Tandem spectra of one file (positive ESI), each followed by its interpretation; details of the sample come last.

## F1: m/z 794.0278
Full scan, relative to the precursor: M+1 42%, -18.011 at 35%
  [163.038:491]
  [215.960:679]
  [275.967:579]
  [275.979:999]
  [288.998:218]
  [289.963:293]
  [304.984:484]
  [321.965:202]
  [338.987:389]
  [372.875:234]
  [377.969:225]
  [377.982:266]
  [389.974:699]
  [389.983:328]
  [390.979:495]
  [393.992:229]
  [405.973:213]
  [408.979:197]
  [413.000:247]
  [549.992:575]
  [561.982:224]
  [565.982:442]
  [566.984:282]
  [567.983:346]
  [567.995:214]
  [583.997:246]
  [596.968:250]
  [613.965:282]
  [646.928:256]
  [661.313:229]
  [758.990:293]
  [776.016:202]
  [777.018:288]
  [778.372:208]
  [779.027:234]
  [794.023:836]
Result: Neutral losses: H2O + NH3 to 758.990, C6H12O6 to 613.965. Eluted at 201 s. CE 10.

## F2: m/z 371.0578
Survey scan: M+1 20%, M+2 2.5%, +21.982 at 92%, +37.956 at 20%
  [107.046:44]
  [117.034:35]
  [123.042:173]
  [133.027:107] (C8H5O2+)
  [134.035:93]
  [135.045:55]
  [149.059:31]
  [161.019:79]
  [161.024:98]
  [168.204:43]
  [179.032:999] (C9H7O4+)
  [180.035:136]
  [181.032:54]
  [181.037:55]
  [185.961:34]
  [189.045:46]
  [201.053:45] (C12H9O3+)
  [207.028:46] (C10H7O5+)
  [261.037:34]
  [263.051:65]
  [307.042:44] (C14H11O8+ (loss of CH2O2 + H2O))
  [325.045:31]
  [325.053:59] (C14H13O9+ (loss of CH2O2))
  [353.043:39]
  [353.057:38]
  [371.061:69] (C15H15O11+ (precursor))
Result: Tentative composition C15H15O11+. Confidence 0.57. Eluted at 201 s. CE 10.

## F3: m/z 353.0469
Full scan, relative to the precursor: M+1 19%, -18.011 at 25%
  [73.033:85]
  [79.018:171] (C5H3O+)
  [105.032:458] (C7H5O+)
  [106.034:105]
  [107.051:171]
  [117.031:121]
  [123.044:394] (C7H7O2+)
  [133.027:154] (C8H5O2+)
  [134.034:321]
  [136.047:118]
  [137.046:61]
  [147.044:110] (C9H7O2+)
  [155.071:142]
  [161.020:658]
  [161.033:93]
  [163.038:386] (C9H7O3+)
  [163.156:61]
  [169.950:61]
  [172.048:80]
  [173.024:77]
  [173.064:106]
  [179.032:999] (C9H7O4+)
  [181.202:118]
  [187.038:114] (C11H7O3+)
  [191.030:126]
  [199.042:102]
  [204.963:102]
  [212.953:85]
  [215.033:187] (C12H7O4+)
  [221.758:57]
  [232.028:219]
  [235.020:93]
  [243.027:183] (C13H7O5+)
  [261.032:65]
  [307.036:61]
  [313.872:65]
Result: Tentative composition C15H13O10+. A better scan would help confirm this. Confidence 0.79. Eluted at 202 s. CE 10.

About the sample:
Mass spectrometer: Waters SYNAPT G2-S
